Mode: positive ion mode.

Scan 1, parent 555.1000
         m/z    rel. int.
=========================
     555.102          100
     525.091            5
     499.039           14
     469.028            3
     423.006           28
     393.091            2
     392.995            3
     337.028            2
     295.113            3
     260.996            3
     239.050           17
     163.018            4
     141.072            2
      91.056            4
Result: Mass differences fit CH2O to 525.091, C4H8 to 499.039. Low-mass fragments fit 141.072 C11H9+, 91.056 C7H7+. It comes off at 550 s.

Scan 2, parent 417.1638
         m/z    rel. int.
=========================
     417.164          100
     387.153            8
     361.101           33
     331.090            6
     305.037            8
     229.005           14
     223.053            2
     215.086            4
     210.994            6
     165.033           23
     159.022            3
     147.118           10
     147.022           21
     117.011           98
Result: Tentatively CC(C)(C)c1ccc(OP2OCC3(COP(O)OC3)CO2)c(C(C)(C)C)c1 or a related isomer (C19H30O6P2, [M+H]+). Estimated probability 0.52. It comes off at 676 s.
Peaks:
147.022 C5H8O3P+
147.118 C11H15+
210.994 C5H9O5P2+
215.086 C10H16O3P+
229.005 C5H11O6P2+ (loss of C14H20)
305.037 C11H15O6P2+ (loss of C8H16)
331.090 C14H21O5P2+ (loss of C5H10O)
361.101 C15H23O6P2+ (loss of C4H8)
387.153 C18H29O5P2+ (loss of CH2O)
417.164 C19H31O6P2+ (precursor)
Ranked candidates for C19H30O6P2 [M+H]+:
CC(C)(C)c1ccc(OP2OCC3(COP(O)OC3)CO2)c(C(C)(C)C)c1: 35%
CC(C)(C)c1cccc(C(C)(C)C)c1OP1OCC2(COP(O)OC2)CO1 (in silico): 3%
none of these: 62%

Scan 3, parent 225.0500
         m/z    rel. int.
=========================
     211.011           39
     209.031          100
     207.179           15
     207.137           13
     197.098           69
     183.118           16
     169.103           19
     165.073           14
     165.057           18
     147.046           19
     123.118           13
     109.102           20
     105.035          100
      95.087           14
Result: Not annotated. It comes off at 652 s.

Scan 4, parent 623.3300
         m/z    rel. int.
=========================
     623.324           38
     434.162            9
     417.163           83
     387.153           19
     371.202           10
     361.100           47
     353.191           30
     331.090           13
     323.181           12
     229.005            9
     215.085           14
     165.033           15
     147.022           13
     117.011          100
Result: Formula candidates: C33H53O7P2+, score 0.23. It comes off at 594 s.

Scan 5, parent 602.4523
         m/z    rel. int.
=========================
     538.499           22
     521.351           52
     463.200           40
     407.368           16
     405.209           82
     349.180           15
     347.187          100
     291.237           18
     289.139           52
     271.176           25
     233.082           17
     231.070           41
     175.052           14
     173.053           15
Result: Tentative composition C29H64NO11+. A better scan would help confirm this. Some main peaks are unassigned, so the spectrum may be mixed. It comes off at 598 s.

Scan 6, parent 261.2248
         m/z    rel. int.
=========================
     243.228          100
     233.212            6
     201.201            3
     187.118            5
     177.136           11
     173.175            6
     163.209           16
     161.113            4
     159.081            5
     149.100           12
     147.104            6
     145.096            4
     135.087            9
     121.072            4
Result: Tentative composition C18H29O+. A better scan would help confirm this. Some main peaks are unassigned, so the spectrum may be mixed. It comes off at 561 s.

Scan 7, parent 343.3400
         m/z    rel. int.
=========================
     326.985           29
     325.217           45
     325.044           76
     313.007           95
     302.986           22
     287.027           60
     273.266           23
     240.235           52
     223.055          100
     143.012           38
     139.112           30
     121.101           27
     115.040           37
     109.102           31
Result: Low-mass fragments fit 115.040 C5H7O3+, 109.102 C8H13+. It comes off at 662 s.

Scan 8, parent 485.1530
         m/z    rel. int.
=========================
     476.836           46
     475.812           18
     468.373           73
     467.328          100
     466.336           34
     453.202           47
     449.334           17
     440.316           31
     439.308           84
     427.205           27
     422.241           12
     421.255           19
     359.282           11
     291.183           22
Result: Tentative composition C24H31Cl2O6+. It comes off at 576 s.

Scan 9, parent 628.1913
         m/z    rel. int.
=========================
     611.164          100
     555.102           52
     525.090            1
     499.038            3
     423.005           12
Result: Formula candidates: C25H33F3NO14+, score 0.14. It comes off at 542 s.

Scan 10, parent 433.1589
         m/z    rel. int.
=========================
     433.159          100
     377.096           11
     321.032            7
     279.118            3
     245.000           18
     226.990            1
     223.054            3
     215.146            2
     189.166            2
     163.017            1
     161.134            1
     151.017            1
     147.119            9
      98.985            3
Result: Mass differences fit C4H8 to 377.096. Low-mass fragments fit 161.134 C12H17+, 147.119 C11H15+. Formula candidates: C19H31O7P2+, score 0.09. It comes off at 601 s.

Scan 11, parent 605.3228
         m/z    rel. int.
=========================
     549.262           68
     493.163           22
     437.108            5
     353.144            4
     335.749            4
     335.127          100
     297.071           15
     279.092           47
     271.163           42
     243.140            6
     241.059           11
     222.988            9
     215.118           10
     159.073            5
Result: Composition C33H51O6P2+; not identified further. A better scan would help confirm this. It comes off at 696 s.

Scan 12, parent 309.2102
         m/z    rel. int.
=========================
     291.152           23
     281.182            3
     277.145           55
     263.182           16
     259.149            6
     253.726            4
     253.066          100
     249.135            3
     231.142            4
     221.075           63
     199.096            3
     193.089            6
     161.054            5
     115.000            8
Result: Composition C18H29O4+; not identified further. A better scan would help confirm this. Some main peaks are unassigned, so the spectrum may be mixed. It comes off at 512 s.

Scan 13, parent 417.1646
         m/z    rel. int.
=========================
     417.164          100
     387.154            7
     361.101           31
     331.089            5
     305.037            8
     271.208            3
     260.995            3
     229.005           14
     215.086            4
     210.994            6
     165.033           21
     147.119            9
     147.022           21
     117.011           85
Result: Tentatively CC(C)(C)c1ccc(OP2OCC3(COP(O)OC3)CO2)c(C(C)(C)C)c1 or a related isomer (C19H30O6P2, [M+H]+). Estimated probability 0.52. It comes off at 558 s.
Peaks:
147.022 C5H8O3P+
147.119 C11H15+
210.994 C5H9O5P2+
215.086 C10H16O3P+
229.005 C5H11O6P2+ (loss of C14H20)
305.037 C11H15O6P2+ (loss of C8H16)
331.089 C14H21O5P2+ (loss of C5H10O)
361.101 C15H23O6P2+ (loss of C4H8)
387.154 C18H29O5P2+ (loss of CH2O)
417.164 C19H31O6P2+ (precursor)
Ranked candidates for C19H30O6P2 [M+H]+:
CC(C)(C)c1ccc(OP2OCC3(COP(O)OC3)CO2)c(C(C)(C)C)c1: 35%
CC(C)(C)c1cccc(C(C)(C)C)c1OP1OCC2(COP(O)OC2)CO1 (in silico): 3%
none of these: 62%

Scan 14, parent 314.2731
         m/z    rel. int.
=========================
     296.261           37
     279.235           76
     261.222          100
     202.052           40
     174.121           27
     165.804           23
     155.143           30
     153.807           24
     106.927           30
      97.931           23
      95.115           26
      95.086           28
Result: Composition C18H36NO3+; not identified further. A better scan would help confirm this. It comes off at 561 s.

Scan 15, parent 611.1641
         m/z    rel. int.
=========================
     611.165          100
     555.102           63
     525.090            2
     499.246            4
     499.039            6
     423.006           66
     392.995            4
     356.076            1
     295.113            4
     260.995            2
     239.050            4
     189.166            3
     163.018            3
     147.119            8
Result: Mass differences fit C4H8 to 555.102. Low-mass fragments fit 147.119 C11H15+. It comes off at 543 s.

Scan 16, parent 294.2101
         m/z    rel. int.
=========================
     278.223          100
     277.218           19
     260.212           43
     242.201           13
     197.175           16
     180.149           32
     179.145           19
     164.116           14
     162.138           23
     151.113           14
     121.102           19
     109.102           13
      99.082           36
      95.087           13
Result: No annotation. It comes off at 629 s.

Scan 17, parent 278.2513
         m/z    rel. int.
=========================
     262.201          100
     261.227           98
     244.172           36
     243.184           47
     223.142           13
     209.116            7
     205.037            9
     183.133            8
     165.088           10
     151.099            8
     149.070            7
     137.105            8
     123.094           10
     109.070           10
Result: Composition C18H32NO+; not identified further. A better scan would help confirm this. Some main peaks are unassigned, so the spectrum may be mixed. It comes off at 685 s.

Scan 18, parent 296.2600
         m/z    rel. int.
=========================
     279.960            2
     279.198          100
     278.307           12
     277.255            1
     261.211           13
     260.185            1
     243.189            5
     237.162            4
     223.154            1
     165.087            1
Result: Tentative composition C18H34NO2+. This ion alone may not settle the call. Some main peaks are unassigned, so the spectrum may be mixed. It comes off at 687 s.

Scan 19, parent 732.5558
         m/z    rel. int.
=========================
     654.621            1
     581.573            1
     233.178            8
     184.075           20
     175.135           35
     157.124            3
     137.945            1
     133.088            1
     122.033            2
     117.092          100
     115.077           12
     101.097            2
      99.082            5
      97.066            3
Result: Likely PPG (12), CC(O)COC(C)COC(C)COC(C)COC(C)COC(C)COC(C)COC(C)COC(C)COC(C)COC(C)COC(C)CO (C36H74O13, [M+NH4]+). Class: Organooxygen compounds. Estimated probability 0.87. It comes off at 697 s.
Peaks:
99.082 C6H11O+
115.077 C6H11O2+
117.092 C6H13O2+
175.135 C9H19O3+
184.075 C9H12O4+•
233.178 C12H25O4+
Ranked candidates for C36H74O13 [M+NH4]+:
PPG (12), CC(O)COC(C)COC(C)COC(C)COC(C)COC(C)COC(C)COC(C)COC(C)COC(C)COC(C)COC(C)CO: 87%
none of these: 13%

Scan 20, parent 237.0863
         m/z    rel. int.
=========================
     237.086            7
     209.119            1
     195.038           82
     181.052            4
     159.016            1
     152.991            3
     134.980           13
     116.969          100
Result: Reads as calcium adduct ion (CaC8H21O3S+). Estimated probability 0.93. It comes off at 556 s.

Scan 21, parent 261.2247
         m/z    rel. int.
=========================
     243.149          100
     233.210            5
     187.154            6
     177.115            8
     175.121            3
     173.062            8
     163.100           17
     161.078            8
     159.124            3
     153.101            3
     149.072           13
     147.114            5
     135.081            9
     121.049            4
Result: Tentative composition C18H29O+. A better scan would help confirm this. Some main peaks are unassigned, so the spectrum may be mixed. It comes off at 622 s.

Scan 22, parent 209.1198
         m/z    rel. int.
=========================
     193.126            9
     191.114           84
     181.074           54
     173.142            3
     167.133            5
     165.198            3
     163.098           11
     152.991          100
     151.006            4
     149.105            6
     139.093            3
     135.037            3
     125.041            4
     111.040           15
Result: Tentative composition C12H17O3+. May be an in-source fragment. Some main peaks are unassigned, so the spectrum may be mixed. It comes off at 587 s.

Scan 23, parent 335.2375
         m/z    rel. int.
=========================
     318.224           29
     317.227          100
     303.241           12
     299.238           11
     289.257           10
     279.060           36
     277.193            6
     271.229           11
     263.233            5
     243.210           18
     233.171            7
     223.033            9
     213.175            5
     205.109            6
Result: Tentative composition C17H36O4P+. It comes off at 629 s.

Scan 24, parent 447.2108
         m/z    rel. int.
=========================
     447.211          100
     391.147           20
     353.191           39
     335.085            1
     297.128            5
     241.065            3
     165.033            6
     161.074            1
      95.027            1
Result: Mass differences fit C4H8 to 391.147. Formula candidates: C21H37O6P2+, score 0.12. It comes off at 631 s.

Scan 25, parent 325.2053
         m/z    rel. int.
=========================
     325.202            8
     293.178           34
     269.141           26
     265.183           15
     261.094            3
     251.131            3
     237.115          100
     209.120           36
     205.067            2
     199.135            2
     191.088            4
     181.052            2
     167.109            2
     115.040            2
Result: Likely formula C18H28O5 ([M+H]+, ion C18H29O5+). Estimated probability 0.80. It comes off at 646 s.
Peaks:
209.120 C12H17O3+ (loss of C6H12O2)
237.115 C13H17O4+ (loss of C5H12O)
265.183 C16H25O3+ (loss of C2H4O2)
269.141 C14H21O5+ (loss of C4H8)
293.178 C17H25O4+ (loss of CH4O)
325.202 C18H29O5+ (precursor)

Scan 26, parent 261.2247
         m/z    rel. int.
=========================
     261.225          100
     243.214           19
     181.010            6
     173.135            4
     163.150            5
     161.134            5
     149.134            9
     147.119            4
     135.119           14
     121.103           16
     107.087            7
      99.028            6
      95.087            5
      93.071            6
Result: A weak lead: FA 18:3, C18H30O2, [M+H-H2O]+. Estimated probability 0.52. It comes off at 693 s.
Peaks:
93.071 C7H9+ (loss of C11H20O)
95.087 C7H11+ (loss of C11H18O)
107.087 C8H11+ (loss of C10H18O)
121.103 C9H13+ (loss of C9H16O)
135.119 C10H15+ (loss of C8H14O)
147.119 C11H15+ (loss of C7H14O)
149.134 C11H17+ (loss of C7H12O)
161.134 C12H17+ (loss of C6H12O)
163.150 C12H19+ (loss of C6H10O)
173.135 C13H17+ (loss of C5H12O)
243.214 C18H27+ (loss of H2O)
261.225 C18H29O+ (precursor)

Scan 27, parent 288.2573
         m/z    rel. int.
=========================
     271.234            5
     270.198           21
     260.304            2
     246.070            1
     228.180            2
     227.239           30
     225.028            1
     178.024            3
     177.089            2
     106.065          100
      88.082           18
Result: Composition C16H34NO3+; not identified further. A better scan would help confirm this. It comes off at 518 s.

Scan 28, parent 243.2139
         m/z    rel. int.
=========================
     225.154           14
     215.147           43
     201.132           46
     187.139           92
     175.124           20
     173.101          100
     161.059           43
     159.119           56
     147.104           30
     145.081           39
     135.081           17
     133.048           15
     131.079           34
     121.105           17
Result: Low-mass fragments fit 159.119 C12H15+. It comes off at 590 s.

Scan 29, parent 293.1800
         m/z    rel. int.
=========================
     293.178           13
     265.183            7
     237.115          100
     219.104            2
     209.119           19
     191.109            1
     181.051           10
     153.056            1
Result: Tentative composition C17H25O4+. Estimated probability 0.77. It comes off at 644 s.
Peaks:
181.051 C9H9O4+ (loss of C8H16)
209.119 C12H17O3+ (loss of C5H8O)
237.115 C13H17O4+ (loss of C4H8)
265.183 C16H25O3+ (loss of CO)
293.178 C17H25O4+ (precursor)

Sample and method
Organism or sample type: Mus musculus
Mass spectrometer: LTQ Orbitrap Velos
Preparation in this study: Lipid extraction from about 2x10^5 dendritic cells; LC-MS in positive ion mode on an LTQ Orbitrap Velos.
Time: 24 h
Method: lipidomics, positive mode, LTQ Orbitrap Velos
Treatment: mock inoculum
Material: dendritic cells
Study: Mouse dendritic cell lipidome response to wild-type West Nile virus (WNV-NY)
Tags: omics, proteomics, West Nile virus
Accession: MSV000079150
